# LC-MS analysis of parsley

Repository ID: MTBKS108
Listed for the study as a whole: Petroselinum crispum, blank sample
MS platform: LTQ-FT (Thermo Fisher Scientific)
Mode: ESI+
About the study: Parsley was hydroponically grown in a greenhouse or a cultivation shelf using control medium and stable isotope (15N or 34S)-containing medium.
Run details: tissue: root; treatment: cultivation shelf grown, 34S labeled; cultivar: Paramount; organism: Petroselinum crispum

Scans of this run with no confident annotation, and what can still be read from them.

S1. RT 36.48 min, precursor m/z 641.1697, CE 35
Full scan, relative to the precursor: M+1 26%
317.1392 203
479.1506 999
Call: Best ion formula, uncertain: C28H33O17+. A better scan would help confirm this.

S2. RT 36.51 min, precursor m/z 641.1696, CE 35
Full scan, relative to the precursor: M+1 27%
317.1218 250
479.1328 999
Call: Best ion formula, uncertain: C28H33O17+. A better scan would help confirm this. (p = 0.88).
Candidates for C28H33O17 [M]+, with the chance of each: 23% Petunidin 3,5-O-diglucoside, COc1cc(-c2[o+]c3cc(O)cc(OC4OC(CO)C(O)C(O)C4O)c3cc2OC2OC(CO)C(O)C(O)C2O)cc(O)c1O; 6% COc1cc(-c2[o+]c3cc(OC4OC(CO)C(O)C(O)C4O)cc(O)c3cc2OC2OC(CO)C(O)C(O)C2O)cc(O)c1O; 71% something else
Annotated peaks: 317.1218: C14H21O8+; 479.1328: C26H23O9+

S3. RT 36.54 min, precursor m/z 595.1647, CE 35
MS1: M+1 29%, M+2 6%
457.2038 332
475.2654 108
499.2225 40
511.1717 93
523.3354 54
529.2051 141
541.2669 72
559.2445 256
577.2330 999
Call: Best ion formula, uncertain: C27H31O15+. A better scan would help confirm this. Much of the strong signal is not assigned to this ion.

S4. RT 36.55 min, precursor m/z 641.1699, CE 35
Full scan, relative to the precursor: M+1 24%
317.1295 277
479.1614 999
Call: Best ion formula, uncertain: C28H33O17+. A better scan would help confirm this.

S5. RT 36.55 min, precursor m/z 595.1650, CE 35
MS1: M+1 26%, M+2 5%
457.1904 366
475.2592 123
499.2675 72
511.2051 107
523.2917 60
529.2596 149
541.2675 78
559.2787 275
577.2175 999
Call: Best ion formula, uncertain: C27H31O15+. A better scan would help confirm this. Much of the strong signal is not assigned to this ion.

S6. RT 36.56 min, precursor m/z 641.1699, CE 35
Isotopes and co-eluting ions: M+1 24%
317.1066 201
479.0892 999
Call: Best ion formula, uncertain: C28H33O17+. A better scan would help confirm this. Much of the strong signal is not assigned to this ion.

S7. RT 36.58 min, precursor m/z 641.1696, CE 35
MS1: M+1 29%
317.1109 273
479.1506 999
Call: Best ion formula, uncertain: C28H33O17+. A better scan would help confirm this.

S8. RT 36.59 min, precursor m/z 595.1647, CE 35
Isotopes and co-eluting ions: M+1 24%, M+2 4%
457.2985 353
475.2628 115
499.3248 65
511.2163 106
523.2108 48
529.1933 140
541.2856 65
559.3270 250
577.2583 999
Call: Best ion formula, uncertain: C27H31O15+. A better scan would help confirm this. Much of the strong signal is not assigned to this ion.

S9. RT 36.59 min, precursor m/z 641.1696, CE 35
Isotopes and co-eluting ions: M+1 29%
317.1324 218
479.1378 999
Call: Best ion formula, uncertain: C28H33O17+. A better scan would help confirm this. (p = 0.74).
Annotated peaks: 317.1324: C25H17+; 479.1378: C19H27O14+

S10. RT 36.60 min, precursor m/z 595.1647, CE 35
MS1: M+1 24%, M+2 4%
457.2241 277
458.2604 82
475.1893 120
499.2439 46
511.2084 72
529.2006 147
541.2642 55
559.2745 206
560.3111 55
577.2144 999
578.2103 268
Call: Best ion formula, uncertain: C27H31O15+. A better scan would help confirm this. Much of the strong signal is not assigned to this ion.

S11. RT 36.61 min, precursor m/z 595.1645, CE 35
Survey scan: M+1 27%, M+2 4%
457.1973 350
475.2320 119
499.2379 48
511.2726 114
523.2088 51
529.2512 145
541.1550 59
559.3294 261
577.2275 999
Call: Best ion formula, uncertain: C27H31O15+. A better scan would help confirm this. Much of the strong signal is not assigned to this ion.

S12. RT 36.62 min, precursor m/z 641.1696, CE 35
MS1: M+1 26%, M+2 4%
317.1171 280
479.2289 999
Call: Best ion formula, uncertain: C28H33O17+. A better scan would help confirm this. Much of the strong signal is not assigned to this ion.

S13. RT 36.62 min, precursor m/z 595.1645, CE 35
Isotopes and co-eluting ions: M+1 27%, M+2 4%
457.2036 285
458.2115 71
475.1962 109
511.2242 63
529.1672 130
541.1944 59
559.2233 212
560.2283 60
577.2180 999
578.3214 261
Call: Best ion formula, uncertain: C27H31O15+. A better scan would help confirm this. Much of the strong signal is not assigned to this ion.

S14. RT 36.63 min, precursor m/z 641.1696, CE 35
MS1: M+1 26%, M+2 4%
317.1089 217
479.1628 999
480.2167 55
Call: Best ion formula, uncertain: C28H33O17+. A better scan would help confirm this.

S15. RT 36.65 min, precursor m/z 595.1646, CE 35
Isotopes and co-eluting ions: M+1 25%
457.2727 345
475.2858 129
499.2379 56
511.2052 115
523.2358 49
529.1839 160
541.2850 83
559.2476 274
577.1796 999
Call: Best ion formula, uncertain: C27H31O15+. Much of the strong signal is not assigned to this ion.

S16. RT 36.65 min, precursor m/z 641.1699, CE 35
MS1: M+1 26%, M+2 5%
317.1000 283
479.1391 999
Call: Best ion formula, uncertain: C28H33O17+. A better scan would help confirm this. (p = 0.74).
Annotated peaks: 479.1391: C19H27O14+

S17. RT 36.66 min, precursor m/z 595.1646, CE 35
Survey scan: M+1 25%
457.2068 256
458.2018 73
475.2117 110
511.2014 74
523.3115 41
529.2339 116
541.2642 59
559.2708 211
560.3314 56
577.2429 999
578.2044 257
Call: Best ion formula, uncertain: C27H31O15+. A better scan would help confirm this. Much of the strong signal is not assigned to this ion.

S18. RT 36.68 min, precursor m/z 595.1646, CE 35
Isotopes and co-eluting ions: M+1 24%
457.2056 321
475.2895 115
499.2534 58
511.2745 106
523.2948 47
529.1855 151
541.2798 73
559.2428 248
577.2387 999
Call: Best ion formula, uncertain: C27H31O15+. A better scan would help confirm this. Much of the strong signal is not assigned to this ion.

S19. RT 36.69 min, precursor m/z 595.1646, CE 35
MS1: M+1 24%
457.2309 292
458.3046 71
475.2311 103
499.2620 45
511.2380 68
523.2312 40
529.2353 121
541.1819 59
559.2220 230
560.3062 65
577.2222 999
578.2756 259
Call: Best ion formula, uncertain: C27H31O15+. A better scan would help confirm this. Much of the strong signal is not assigned to this ion.
